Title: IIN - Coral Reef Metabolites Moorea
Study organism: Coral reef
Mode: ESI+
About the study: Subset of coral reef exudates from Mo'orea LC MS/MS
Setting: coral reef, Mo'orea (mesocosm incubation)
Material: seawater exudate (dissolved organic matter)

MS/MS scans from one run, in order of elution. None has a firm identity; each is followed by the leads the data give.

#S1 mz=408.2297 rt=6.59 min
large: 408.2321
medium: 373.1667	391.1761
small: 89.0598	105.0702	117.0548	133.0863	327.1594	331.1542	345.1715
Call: By mass alone: 133.0863 C6H13O3+, 117.0548 C5H9O3+, 105.0702 C8H9+, 89.0598 C4H9O2+.

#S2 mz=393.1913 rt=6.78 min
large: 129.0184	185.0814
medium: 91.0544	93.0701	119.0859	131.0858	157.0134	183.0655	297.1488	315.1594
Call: Tentative formulas, best first: C21H29O7+, score 0.80. The first would be C21H28O7 as [M+H]+. Under C21H29O7+: fragment formulas: 315.1594 C19H23O4+, 297.1488 C19H21O3+, 185.0814 C9H13O4+, 183.0655 C9H11O4+, 157.0134 C6H5O5+, 131.0858 C10H11+, 129.0184 C5H5O4+, 119.0859 C9H11+, 93.0701 C7H9+, 91.0544 C7H7+.

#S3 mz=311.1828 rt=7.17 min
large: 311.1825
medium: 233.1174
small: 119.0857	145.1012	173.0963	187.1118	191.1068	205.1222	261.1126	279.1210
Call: Composition C15H28NaO5+; not identified further. Another ion of the same compound would help confirm this. (p = 0.98).
Assigned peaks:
119.0857: C9H11+
145.1012: C11H13+
173.0963: C12H13O+
187.1118: C13H15O+
191.1068: C12H15O2+
205.1222: C13H17O2+
311.1825: C15H28NaO5+ (precursor)
